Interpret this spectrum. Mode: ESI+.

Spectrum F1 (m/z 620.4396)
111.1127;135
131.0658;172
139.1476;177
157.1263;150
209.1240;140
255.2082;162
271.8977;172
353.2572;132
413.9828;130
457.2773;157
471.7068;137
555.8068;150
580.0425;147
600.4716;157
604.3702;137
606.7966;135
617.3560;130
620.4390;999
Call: Ion formula probably C30H63NNaO10+. Another ion of the same compound would help confirm this. tR 7.2 min.

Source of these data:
Sample origin: Homo sapiens
Instrument: maXis
Study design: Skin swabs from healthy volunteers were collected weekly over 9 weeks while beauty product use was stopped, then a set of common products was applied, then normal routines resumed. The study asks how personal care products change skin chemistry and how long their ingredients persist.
Method: C18 positive ESI, maXis Q-TOF
Time: week 6.5
Treatment: common beauty products applied
Material: skin swab, Arm
Clinical group: healthy
Data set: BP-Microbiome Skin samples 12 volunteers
